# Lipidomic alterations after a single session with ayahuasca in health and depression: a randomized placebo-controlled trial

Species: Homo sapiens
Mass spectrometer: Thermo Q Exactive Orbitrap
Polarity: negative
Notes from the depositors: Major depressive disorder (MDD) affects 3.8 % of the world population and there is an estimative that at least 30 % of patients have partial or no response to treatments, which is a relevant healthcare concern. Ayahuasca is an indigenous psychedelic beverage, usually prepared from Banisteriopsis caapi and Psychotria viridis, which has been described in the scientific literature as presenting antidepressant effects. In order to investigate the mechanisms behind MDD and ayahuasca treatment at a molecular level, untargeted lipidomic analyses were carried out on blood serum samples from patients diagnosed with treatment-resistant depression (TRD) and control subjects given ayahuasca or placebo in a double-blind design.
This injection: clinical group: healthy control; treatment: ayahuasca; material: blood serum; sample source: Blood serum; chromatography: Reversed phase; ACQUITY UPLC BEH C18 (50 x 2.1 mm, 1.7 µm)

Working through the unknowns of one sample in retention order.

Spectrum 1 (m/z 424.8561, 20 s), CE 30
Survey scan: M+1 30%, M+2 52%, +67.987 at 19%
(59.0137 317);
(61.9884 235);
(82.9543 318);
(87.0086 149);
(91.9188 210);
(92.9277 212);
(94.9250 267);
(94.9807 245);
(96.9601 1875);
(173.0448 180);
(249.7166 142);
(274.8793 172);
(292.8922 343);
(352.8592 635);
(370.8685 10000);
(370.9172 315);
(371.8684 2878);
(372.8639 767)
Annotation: Likely inorganic or metal-containing ion. Confidence 0.80.

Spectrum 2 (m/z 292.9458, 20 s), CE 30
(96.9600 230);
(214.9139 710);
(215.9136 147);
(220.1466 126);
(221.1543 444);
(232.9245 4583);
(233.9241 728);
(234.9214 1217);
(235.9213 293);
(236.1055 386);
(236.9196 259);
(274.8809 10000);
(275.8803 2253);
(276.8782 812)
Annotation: Likely inorganic or metal-containing ion. Confidence 0.80. The spectrum may be mixed.

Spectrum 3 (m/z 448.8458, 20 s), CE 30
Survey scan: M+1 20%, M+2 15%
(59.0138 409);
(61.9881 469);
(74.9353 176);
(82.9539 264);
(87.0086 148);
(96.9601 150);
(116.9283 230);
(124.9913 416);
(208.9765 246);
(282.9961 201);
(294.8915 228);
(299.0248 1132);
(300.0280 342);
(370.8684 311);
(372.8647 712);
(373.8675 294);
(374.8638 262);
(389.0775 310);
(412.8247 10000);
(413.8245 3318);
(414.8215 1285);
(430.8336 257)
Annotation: Likely inorganic or metal-containing ion. Confidence 0.80.

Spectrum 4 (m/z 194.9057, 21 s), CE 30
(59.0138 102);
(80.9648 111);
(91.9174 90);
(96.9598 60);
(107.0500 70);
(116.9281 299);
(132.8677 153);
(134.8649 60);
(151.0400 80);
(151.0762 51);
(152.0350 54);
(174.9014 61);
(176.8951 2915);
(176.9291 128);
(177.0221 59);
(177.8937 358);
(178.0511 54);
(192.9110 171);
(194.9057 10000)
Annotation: Likely inorganic or metal-containing ion. Confidence 0.80.

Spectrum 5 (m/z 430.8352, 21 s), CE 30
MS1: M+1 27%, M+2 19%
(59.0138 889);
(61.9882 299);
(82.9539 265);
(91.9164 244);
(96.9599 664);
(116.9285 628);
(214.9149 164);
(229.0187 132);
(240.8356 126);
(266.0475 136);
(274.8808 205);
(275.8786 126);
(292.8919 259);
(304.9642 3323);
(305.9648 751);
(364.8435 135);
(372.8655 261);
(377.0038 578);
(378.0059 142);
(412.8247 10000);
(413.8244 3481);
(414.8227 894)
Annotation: Likely inorganic or metal-containing ion. Confidence 0.80.

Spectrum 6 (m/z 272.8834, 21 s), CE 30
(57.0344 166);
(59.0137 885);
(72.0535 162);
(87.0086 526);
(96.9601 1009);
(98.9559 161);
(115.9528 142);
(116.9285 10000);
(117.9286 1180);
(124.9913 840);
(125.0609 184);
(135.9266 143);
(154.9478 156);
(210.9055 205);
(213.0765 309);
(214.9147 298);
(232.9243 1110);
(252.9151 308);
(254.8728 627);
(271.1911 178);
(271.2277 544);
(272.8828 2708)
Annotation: Likely inorganic or metal-containing ion. Confidence 0.80.

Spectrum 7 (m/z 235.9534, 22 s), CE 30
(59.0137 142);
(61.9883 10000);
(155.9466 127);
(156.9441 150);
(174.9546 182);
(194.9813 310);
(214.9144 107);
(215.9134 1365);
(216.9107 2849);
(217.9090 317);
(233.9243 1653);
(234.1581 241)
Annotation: Likely inorganic or metal-containing ion. Confidence 0.80.

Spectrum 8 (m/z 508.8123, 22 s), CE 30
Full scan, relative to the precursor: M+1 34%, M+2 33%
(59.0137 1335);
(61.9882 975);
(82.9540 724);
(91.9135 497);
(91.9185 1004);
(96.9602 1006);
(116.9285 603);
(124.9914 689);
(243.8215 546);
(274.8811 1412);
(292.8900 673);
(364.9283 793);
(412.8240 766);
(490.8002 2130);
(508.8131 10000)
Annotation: Likely inorganic or metal-containing ion. Confidence 0.80.
